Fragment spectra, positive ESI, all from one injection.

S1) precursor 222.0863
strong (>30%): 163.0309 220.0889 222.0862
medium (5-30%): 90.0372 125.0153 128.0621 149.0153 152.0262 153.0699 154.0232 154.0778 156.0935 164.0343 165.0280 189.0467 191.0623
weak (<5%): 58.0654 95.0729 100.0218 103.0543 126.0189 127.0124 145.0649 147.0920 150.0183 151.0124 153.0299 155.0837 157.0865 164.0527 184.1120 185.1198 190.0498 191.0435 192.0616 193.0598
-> [M+H-H2O]+ of C13H16ClNO, probably Ketamine, CNC1(c2ccccc2Cl)CCCCC1=O. Class: Benzene and substituted derivatives. What was isolated is the M+2 isotope of that ion. Confidence 0.77. Retention 5.1 min.

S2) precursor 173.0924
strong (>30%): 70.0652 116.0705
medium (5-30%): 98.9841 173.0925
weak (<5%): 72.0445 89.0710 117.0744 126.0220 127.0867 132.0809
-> [M+H]+ of C7H12N2O3; probably Glycyl-L-proline, NCC(=O)N1CCCC1C(=O)O or a near isomer. Class: Carboxylic acids and derivatives. Confidence 0.90. Retention 9.4 min.
Chance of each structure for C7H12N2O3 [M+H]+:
Glycyl-L-proline, NCC(=O)N1CCCC1C(=O)O (0.90)
not listed (0.10)

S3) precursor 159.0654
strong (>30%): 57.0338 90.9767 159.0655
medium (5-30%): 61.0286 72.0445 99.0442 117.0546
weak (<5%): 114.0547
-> Precursor loses C2H2O to 117.0546. C7H11O4+; most likely C7H10O4 as [M+H]+. No structure assigned. A better scan would help confirm this. Confidence 0.71. Retention 14.5 min.
Chance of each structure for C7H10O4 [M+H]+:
[(E)-3-acetyloxyprop-2-enyl] acetate, CC(=O)OC=CCOC(C)=O (0.10)
not listed (0.90)

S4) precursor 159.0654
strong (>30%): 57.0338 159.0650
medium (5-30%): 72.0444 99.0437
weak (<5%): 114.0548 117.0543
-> C7H11O4+; most likely C7H10O4 as [M+H]+. No structure assigned. Confidence 0.89. Retention 29.6 min.
Chance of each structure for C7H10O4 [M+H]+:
[(E)-3-acetyloxyprop-2-enyl] acetate, CC(=O)OC=CCOC(C)=O (0.11)
methyl 2,4-dioxohexanoate, CCC(=O)CC(=O)C(=O)OC (0.03)
not listed (0.86)

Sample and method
Species: Mus musculus
Study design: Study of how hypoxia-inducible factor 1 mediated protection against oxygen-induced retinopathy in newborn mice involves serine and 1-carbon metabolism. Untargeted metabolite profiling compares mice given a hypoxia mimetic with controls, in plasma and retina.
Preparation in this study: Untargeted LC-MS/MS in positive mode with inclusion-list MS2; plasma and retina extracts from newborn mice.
Method: positive mode LC-MS/MS
Study: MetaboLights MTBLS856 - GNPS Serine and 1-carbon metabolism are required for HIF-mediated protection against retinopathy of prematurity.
